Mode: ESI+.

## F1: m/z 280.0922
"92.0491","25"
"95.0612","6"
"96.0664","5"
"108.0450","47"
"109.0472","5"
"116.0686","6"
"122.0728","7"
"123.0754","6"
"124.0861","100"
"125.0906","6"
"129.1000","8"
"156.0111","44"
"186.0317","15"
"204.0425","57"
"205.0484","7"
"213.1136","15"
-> Candidate ion formulas, none certain: C12H14N3O5+ (69% of fragment height). Top candidate: [M+H]+ of C12H13N3O5. Under C12H14N3O5+: fragment formulas: 124.0861 C6H10N3+, 108.0450 C6H6NO+, 95.0612 C5H7N2+, 92.0491 C6H6N+. It comes off at 3.0 min.

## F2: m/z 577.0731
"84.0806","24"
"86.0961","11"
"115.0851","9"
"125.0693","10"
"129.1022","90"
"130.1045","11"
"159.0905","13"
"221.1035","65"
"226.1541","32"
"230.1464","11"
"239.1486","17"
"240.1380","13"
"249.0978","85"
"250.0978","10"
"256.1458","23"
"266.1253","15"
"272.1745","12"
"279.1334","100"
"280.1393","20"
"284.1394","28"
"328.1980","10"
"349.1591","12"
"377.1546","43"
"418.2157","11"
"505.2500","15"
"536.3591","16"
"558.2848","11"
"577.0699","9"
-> Fragments with one fitting formula: 115.0851 C5H11N2O+, 86.0961 C5H12N+, 84.0806 C5H10N+. Often a marker: 84.0806 (lysine or pipecolate immonium); isomers are possible. It comes off at 3.7 min.

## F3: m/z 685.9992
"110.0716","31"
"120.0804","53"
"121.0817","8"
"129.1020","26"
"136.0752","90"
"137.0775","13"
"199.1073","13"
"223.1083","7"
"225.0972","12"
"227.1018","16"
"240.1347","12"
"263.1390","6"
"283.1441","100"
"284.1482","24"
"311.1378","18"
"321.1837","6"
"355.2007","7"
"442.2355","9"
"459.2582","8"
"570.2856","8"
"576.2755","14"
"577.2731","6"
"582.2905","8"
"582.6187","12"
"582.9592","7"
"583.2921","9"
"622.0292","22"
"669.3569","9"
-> Fragments with one fitting formula: 120.0804 C8H10N+. Often a marker: 120.0804 (phenylalanine immonium); isomers are possible. It comes off at 3.8 min.

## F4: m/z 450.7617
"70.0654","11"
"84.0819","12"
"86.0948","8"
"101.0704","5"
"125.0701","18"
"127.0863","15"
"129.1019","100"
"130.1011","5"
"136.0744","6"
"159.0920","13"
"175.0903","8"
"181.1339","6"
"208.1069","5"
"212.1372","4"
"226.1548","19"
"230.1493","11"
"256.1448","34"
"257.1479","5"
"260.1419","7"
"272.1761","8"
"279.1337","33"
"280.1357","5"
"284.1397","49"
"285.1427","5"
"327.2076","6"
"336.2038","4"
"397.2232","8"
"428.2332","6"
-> Fragments with one fitting formula: 101.0704 C4H9N2O+, 84.0819 C5H10N+, 70.0654 C4H8N+. It comes off at 3.9 min.

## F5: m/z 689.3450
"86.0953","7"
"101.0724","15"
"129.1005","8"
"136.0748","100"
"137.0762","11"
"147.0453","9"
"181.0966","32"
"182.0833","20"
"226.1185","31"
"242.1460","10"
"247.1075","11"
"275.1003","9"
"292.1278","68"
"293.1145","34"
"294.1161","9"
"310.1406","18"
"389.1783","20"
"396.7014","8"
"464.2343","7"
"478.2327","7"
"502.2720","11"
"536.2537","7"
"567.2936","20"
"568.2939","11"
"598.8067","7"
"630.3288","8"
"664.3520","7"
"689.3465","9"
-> Fragments with one fitting formula: 86.0953 C5H12N+. It comes off at 4.0 min.

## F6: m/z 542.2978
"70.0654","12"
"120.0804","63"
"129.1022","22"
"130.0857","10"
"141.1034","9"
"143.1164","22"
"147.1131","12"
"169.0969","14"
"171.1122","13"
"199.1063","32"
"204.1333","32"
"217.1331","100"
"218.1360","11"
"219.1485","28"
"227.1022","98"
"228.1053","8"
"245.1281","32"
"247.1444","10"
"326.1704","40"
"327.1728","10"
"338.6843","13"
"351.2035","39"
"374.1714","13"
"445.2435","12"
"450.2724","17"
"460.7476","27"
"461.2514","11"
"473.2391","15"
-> Fragments with one fitting formula: 120.0804 C8H10N+, 70.0654 C4H8N+. Often a marker: 120.0804 (phenylalanine immonium); isomers are possible. It comes off at 4.2 min.

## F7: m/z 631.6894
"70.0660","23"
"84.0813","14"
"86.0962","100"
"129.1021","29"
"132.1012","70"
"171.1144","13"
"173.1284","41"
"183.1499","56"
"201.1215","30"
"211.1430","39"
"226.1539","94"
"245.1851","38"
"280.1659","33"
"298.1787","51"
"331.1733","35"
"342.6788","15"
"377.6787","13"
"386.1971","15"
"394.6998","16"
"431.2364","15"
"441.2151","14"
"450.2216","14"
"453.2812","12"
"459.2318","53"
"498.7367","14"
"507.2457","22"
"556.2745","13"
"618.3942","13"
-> Fragments with one fitting formula: 86.0962 C5H12N+, 84.0813 C5H10N+, 70.0660 C4H8N+. Often a marker: 86.0962 (leucine or isoleucine immonium), 70.0660 (proline immonium); isomers are possible. It comes off at 4.2 min.

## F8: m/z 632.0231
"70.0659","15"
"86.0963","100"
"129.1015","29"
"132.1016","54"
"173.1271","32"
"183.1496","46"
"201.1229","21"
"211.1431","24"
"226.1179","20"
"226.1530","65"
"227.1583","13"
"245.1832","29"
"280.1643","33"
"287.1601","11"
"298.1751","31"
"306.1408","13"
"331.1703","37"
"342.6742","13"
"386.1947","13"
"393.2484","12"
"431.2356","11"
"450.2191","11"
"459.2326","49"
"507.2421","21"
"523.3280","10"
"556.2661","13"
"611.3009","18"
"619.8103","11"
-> Fragments with one fitting formula: 86.0963 C5H12N+, 70.0659 C4H8N+. Often a marker: 86.0963 (leucine or isoleucine immonium); isomers are possible. It comes off at 4.2 min.

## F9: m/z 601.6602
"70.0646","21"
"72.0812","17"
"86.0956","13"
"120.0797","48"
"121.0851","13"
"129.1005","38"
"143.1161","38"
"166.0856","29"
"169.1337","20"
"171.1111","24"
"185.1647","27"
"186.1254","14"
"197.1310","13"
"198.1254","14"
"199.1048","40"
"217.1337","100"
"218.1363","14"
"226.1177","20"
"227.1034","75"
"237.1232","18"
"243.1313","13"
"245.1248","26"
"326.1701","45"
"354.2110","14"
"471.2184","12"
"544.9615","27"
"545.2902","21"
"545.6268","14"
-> Fragments with one fitting formula: 86.0956 C5H12N+, 72.0812 C4H10N+, 70.0646 C4H8N+. Often a marker: 70.0646 (proline immonium); isomers are possible. It comes off at 4.2 min.

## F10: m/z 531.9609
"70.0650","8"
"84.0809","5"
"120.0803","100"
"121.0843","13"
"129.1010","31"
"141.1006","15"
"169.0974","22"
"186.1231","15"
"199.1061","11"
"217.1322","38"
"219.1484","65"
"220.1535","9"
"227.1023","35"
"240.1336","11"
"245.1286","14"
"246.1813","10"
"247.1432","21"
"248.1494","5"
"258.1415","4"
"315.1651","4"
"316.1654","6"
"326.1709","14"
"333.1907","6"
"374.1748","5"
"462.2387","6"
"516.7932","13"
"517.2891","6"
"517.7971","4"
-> Fragments with one fitting formula: 120.0803 C8H10N+, 70.0650 C4H8N+. Often a marker: 120.0803 (phenylalanine immonium); isomers are possible. It comes off at 4.4 min.

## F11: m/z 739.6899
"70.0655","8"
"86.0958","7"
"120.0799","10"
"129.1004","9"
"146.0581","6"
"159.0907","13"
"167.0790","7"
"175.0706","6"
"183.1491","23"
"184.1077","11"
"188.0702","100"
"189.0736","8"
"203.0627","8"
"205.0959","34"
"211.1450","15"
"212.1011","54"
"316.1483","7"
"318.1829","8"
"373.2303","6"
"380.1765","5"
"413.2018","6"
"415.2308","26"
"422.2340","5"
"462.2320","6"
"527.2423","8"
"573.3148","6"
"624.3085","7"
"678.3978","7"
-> Fragments with one fitting formula: 86.0958 C5H12N+, 70.0655 C4H8N+. It comes off at 4.4 min.

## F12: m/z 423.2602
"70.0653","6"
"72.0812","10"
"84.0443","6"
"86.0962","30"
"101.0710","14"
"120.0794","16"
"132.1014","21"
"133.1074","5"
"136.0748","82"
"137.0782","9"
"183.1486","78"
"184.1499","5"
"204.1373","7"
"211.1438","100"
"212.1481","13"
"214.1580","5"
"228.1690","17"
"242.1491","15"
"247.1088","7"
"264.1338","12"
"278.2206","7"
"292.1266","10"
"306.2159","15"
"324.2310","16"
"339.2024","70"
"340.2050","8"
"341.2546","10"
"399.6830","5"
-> Fragments with one fitting formula: 101.0710 C4H9N2O+, 86.0962 C5H12N+, 84.0443 C4H6NO+, 72.0812 C4H10N+, 70.0653 C4H8N+. Often a marker: 86.0962 (leucine or isoleucine immonium); isomers are possible. Candidate ion formulas, none certain: C21H35N4O5+ (93% of fragment height). It comes off at 4.5 min.

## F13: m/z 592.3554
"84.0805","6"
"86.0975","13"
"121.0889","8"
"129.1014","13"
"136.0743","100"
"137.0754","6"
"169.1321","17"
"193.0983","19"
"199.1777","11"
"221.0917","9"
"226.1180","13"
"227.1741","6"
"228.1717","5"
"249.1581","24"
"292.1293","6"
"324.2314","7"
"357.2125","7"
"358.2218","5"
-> Fragments with one fitting formula: 86.0975 C5H12N+, 84.0805 C5H10N+. It comes off at 4.6 min.

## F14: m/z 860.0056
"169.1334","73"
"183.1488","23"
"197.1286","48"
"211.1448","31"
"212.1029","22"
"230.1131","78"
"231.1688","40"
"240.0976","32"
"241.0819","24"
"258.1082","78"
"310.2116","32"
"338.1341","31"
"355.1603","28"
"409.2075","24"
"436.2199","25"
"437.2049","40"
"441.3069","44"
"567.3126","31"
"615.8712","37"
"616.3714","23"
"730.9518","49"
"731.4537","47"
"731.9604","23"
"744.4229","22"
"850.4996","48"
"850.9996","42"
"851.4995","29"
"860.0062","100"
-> No annotation. It comes off at 4.8 min.

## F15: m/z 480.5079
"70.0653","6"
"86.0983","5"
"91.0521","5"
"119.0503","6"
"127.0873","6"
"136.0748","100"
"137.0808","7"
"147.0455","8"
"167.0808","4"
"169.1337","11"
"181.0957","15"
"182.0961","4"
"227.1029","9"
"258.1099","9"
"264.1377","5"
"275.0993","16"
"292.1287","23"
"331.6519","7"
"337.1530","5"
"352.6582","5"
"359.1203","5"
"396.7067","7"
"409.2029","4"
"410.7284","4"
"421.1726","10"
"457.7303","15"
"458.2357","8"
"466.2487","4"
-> Fragments with one fitting formula: 127.0873 C6H11N2O+, 70.0653 C4H8N+. It comes off at 4.9 min.

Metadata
Source given for the study: food metagenome
Mass spectrometer: maXis
Sample metadata: setting: solid material, frozen; extract: ethanol-water (19:1); material: Cheese_cow_soft_not_bloomy; method: C18 reverse phase UHPLC, ESI positive, Bruker maXis impact HD
Dataset: GFOP - Food - Beverage - Data set 1
Accession: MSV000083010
